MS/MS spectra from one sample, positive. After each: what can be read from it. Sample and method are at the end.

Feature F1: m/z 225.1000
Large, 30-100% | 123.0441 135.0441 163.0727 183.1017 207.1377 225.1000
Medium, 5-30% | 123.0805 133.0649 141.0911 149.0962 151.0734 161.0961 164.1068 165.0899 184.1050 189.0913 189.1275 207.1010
By mass alone: 164.1068 C10H14NO+, 149.0962 C10H13O+, 123.0805 C8H11O+. Elutes at 3.5 min.

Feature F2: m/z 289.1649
Large, 30-100% | 111.0441 [C6H7O2+] 181.0133 217.1224 [C14H17O2+] 235.1329 [C14H19O3+] 271.0602
Medium, 5-30% | 69.0336 [C4H5O+] 83.0492 [C5H7O+] 95.0855 [C7H11+] 109.0649 [C7H9O+] 121.0649 [C8H9O+] 147.1169 [C11H15+] 175.1118 [C12H15O+] 189.0760 [C8H13O5+] 189.1275 [C13H17O+] 193.1226 [C12H17O2+] 199.1118 [C14H15O+] 211.1330 [C12H19O3+] 253.1434 [C14H21O4+]
Best ion formula, uncertain: C14H25O6+. (p = 0.57). Elutes at 3.5 min.
Structure candidates for C14H24O6 [M+H]+, most likely first: 3,10-dihydroxy-4,9-dimethyldodec-6-enedioic acid, CC(CC=CCC(C)C(O)CC(=O)O)C(O)CC(=O)O (0.10); other (0.90)

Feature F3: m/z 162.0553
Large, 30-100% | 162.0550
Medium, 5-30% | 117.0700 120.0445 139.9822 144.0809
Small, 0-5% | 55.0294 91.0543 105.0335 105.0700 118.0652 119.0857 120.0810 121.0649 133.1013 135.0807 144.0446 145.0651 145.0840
Ion C9H8NO2+, likely [M+H]+ of C9H7NO2; structure open. Elutes at 3.5 min.

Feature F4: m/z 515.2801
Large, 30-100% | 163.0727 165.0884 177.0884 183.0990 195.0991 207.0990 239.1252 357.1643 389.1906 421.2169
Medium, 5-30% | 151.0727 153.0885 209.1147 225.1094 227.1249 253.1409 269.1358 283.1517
Unknown. Elutes at 3.5 min.

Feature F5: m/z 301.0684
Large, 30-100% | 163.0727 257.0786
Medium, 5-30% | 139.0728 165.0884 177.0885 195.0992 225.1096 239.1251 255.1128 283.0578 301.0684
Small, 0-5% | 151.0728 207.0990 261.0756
Ion C14H14NaO6+, likely [M+Na]+ of C14H14O6; structure open. Elutes at 3.5 min.

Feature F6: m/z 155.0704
Large, 30-100% | 155.0703 [C8H11O3+ precursor]
Medium, 5-30% | 67.0544 [C5H7+] 72.0809 72.9372 81.0700 [C6H9+] 95.0492 [C6H7O+] 95.0856 109.0285 [C6H5O2+] 109.0649 [C7H9O+] 109.1013 113.9638 114.0914 127.0391 [C6H7O3+] 131.9744 137.0235 137.0598 [C8H9O2+]
Small, 0-5% | 58.0655 98.9843
Ion C8H11O3+, likely [M+H]+ of C8H10O3; structure open. (p = 0.73). Elutes at 3.5 min.

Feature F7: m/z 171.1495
Large, 30-100% | 72.0445 [C3H6NO+] 89.0710 [C3H9N2O+] 171.1493 [C9H19N2O+ precursor]
Medium, 5-30% | 55.0546 [C4H7+] 83.0855 [C6H11+] 95.0856 [C7H11+] 97.1013 [C7H13+] 109.1013 [C8H13+] 125.0598 143.0857 148.9771 155.1067
Small, 0-5% | 67.0544 [C5H7+] 93.0699 [C7H9+] 107.0856 [C8H11+] 125.0962 [C8H13O+] 137.0964 153.0910
Ion C9H19N2O+, likely [M+H]+ of C9H18N2O; structure open. A better scan would help confirm this. (p = 0.85). Elutes at 3.5 min.
Structure candidates for C9H18N2O [M+H]+, most likely first: 3-Cyclohexyl-1,1-dimethylurea, CN(C)C(=O)NC1CCCCC1 (0.14); other (0.86)

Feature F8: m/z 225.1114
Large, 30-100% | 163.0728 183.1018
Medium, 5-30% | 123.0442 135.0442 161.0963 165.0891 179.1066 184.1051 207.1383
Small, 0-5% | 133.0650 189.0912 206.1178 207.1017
Ion C12H17O4+, likely [M+H]+ of C12H16O4; structure open. Some main peaks are unassigned, so the spectrum may be mixed. Elutes at 3.5 min.

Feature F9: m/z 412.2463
Large, 30-100% | 382.2355 [C22H33NNaO3+] 412.2464 [C23H35NNaO4+ precursor]
Medium, 5-30% | 247.1310 [C13H20NaO3+] 383.2386
Small, 0-5% | 81.0699 [C6H9+] 95.0856 [C7H11+] 107.0856 [C8H11+] 109.0652 [C7H9O+] 139.0731 [C6H12NaO2+] 145.1013 [C11H13+] 151.0735 [C7H12NaO2+] 191.1046 [C10H16NaO2+] 214.1070 [C10H16NO4+] 219.1367 [C12H20NaO2+] 238.0168
Best ion formula, uncertain: C23H35NNaO4+. (p = 0.51). Elutes at 3.5 min.

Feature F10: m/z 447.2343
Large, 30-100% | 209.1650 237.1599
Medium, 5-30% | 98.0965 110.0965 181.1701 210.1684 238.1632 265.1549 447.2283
By mass alone: 110.0965 C7H12N+, 98.0965 C6H12N+. Candidate ion formulas, none certain: C20H35N2O9+ (76% of fragment height). Elutes at 3.5 min.

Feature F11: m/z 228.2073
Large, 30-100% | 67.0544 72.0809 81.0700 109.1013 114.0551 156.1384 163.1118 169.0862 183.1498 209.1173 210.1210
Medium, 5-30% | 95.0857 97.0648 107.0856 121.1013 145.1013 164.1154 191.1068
Composition C12H26N3O+; not identified further. A better scan would help confirm this. Elutes at 3.6 min.

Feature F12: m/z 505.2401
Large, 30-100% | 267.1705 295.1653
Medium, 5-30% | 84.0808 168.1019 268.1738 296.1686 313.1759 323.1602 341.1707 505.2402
By mass alone: 84.0808 C5H10N+. Candidate ion formulas, none certain: C23H41N2O6S2+ (95% of fragment height). Elutes at 3.6 min.

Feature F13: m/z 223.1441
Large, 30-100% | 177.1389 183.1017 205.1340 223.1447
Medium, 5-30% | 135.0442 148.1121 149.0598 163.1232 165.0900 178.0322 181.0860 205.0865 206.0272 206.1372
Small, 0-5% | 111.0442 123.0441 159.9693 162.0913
Composition C12H19N2O2+; not identified further. Elutes at 3.6 min.

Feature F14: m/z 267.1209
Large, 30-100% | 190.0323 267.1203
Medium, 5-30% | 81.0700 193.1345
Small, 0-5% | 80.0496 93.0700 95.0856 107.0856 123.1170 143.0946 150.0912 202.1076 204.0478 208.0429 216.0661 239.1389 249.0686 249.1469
By mass alone: 150.0912 C9H12NO+, 95.0856 C7H11+, 81.0700 C6H9+, 80.0496 C5H6N+. Elutes at 3.6 min.

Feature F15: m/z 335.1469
Large, 30-100% | 317.1359 [C16H22NaO5+] 335.1461 [C16H24NaO6+ precursor]
Medium, 5-30% | 163.0729 [C8H12NaO2+] 318.1387
Small, 0-5% | 81.0699 [C6H9+] 102.0914 123.1167 139.0734 [C6H12NaO2+] 165.0901 177.0549 [C10H9O3+] 202.1074 237.1461 [C12H22NaO3+] 283.1542 [C15H23O5+]
Best ion formula, uncertain: C16H24NaO6+. (p = 0.79). Elutes at 3.6 min.

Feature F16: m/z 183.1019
Large, 30-100% | 183.1017 [C10H15O3+ precursor]
Medium, 5-30% | 72.0808 100.0757 111.0441 [C6H7O2+] 123.0441 [C7H7O2+] 165.0911 [C10H13O2+]
Small, 0-5% | 55.0546 [C4H7+] 57.0702 [C4H9+] 67.0544 [C5H7+] 83.0492 [C5H7O+] 93.0700 [C7H9+] 95.0492 [C6H7O+] 95.0856 [C7H11+] 113.9638 119.0856 [C9H11+] 123.0804 [C8H11O+] 125.0598 [C7H9O2+] 137.0962 [C9H13O+]
Composition C10H15O3+; not identified further. (p = 0.98). Elutes at 3.6 min.

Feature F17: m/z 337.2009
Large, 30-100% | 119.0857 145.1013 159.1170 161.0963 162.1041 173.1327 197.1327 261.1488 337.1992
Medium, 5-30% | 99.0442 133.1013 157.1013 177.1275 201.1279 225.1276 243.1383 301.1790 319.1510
Precursor loses 2 H2O to 301.1790. Candidate ion formulas, none certain: C19H29O5+ (87% of fragment height). Under C19H29O5+: fragments: 301.1790 C19H25O3+, 261.1488 C16H21O3+, 243.1383 C16H19O2+, 225.1276 C16H17O+, 201.1279 C14H17O+, 177.1275 C12H17O+, 173.1327 C13H17+, 161.0963 C11H13O+, 159.1170 C12H15+, 157.1013 C12H13+, 145.1013 C11H13+, 119.0857 C9H11+, 99.0442 C5H7O2+. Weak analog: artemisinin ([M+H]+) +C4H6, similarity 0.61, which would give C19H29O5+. Elutes at 3.6 min.

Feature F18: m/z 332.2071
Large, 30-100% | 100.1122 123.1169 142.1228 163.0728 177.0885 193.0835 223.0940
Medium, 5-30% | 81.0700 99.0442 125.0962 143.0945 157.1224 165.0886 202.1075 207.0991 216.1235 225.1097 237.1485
Best ion formula, uncertain: C16H30NO6+. This ion alone may not settle the call. Elutes at 3.6 min.

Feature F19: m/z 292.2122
Large, 30-100% | 99.0441 [C5H7O2+] 117.0547 [C5H9O3+] 221.1538 [C14H21O2+] 239.1642 [C14H23O3+]
Medium, 5-30% | 67.0544 [C5H7+] 69.0700 [C5H9+] 71.0493 [C4H7O+] 81.0700 [C6H9+] 87.0441 [C4H7O2+] 95.0856 [C7H11+] 109.1013 [C8H13+] 113.0598 [C6H9O2+] 115.0391 [C5H7O3+] 123.0805 [C8H11O+] 175.1482 [C13H19+] 193.1587 [C13H21O+] 203.1431 [C14H19O+] 257.0810
A weak lead: FA 14:1;O3, C14H26O5, [M+NH4]+. (p = 0.71). Elutes at 3.6 min.

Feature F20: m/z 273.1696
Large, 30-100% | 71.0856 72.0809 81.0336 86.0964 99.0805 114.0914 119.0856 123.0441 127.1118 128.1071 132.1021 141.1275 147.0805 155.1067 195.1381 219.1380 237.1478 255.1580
Precursor loses H2O to 255.1580, 2 H2O to 237.1478, 3 H2O to 219.1380, C5H8O4 to 141.1275. By mass alone: 155.1067 C9H15O2+, 141.1275 C9H17O+, 128.1071 C7H14NO+, 127.1118 C8H15O+, 114.0914 C6H12NO+, 99.0805 C6H11O+, 86.0964 C5H12N+, 81.0336 C5H5O+, 72.0809 C4H10N+, 71.0856 C5H11+. Possible markers: 86.0964 (leucine or isoleucine immonium). Elutes at 3.7 min.

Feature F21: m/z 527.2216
Large, 30-100% | 527.2212 [C22H36N2NaO11+ precursor]
Medium, 5-30% | 416.1527 [C16H27NNaO10+]
Small, 0-5% | 163.0728 [C8H12NaO2+] 165.0885 [C8H14NaO2+] 177.0885 [C9H14NaO2+] 195.0992 [C9H16NaO3+] 205.0684 [C6H14NaO6+] 207.0993 [C10H16NaO3+] 252.0846 [C10H15NNaO5+] 301.1524 [C15H22N2NaO3+] 304.1375 [C11H23NNaO7+] 363.1527 [C16H24N2NaO6+] 413.1888 [C17H30N2NaO8+] 417.1569 454.1920 465.2209 [C21H34N2NaO8+] 499.2267 [C21H36N2NaO10+] 509.2108 [C22H34N2NaO10+]
Best ion formula, uncertain: C22H36N2NaO11+. (p = 0.51). Elutes at 3.7 min.

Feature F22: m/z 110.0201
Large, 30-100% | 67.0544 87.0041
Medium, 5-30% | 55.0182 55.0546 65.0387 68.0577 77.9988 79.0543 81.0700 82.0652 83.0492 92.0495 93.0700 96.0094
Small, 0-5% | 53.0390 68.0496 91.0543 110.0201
By mass alone: 65.0387 C5H5+, 55.0182 C3H3O+. Elutes at 3.7 min.

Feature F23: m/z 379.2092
Large, 30-100% | 379.2091 [C19H32NaO6+ precursor]
Medium, 5-30% | 107.0492 [C7H7O+] 263.1619 [C14H24NaO3+] 361.1988 [C19H30NaO5+]
Small, 0-5% | 81.0699 [C6H9+] 97.0284 [C5H5O2+] 113.0346 115.0389 [C5H7O3+] 183.0630 [C7H12NaO4+] 191.1045 [C10H16NaO2+] 219.1354 [C12H20NaO2+] 247.1301 [C13H20NaO3+] 264.1649 267.0868 319.1515 [C16H24NaO5+] 343.1888 349.1981 [C18H30NaO5+] 362.1992
Best ion formula, uncertain: C19H32NaO6+. This ion alone may not settle the call. (p = 0.51). Elutes at 3.7 min.

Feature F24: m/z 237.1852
Large, 30-100% | 69.0700 [C5H9+] 127.1118 [C8H15O+] 133.1012 151.1118 [C10H15O+] 159.1168 [C12H15+] 161.0961 177.1274 [C12H17O+] 179.1067 [C11H15O2+] 197.0809 219.1379
Medium, 5-30% | 71.0492 [C4H7O+] 81.0699 [C6H9+] 109.0648 [C7H9O+] 119.0856 [C9H11+] 137.0598 [C8H9O2+] 173.1325 [C13H17+] 191.1431 [C13H19O+] 237.1847 [C15H25O2+ precursor]
Ion C15H25O2+, likely [M+H]+ of C15H24O2; structure open. (p = 0.75). Elutes at 3.7 min.

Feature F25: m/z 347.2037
Large, 30-100% | 163.0728 [C6H7N6+] 239.1253
Medium, 5-30% | 100.1122 [C6H14N+] 177.0885 [C7H9N6+] 207.0990 209.1147
Small, 0-5% | 315.1779 [C12H23N6O4+]
[M+H]+ of C13H26N6O5; best candidate, uncertain: COCNc1nc(N(COC)COC)nc(N(COC)COC)n1. (p = 0.69). Elutes at 3.8 min.
Structure candidates for C13H26N6O5 [M+H]+, most likely first: COCNc1nc(N(COC)COC)nc(N(COC)COC)n1 (0.69); other (0.31)

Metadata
Organism: Alternaria
MS platform: Q Exactive
Time: 3 weeks
Material: fungal culture extract
Method: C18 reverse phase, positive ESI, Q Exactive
Extract: ethyl acetate
Project: Chemical and Genetic Fungal Diversity
Keywords: LCMS, ALTERNARIA
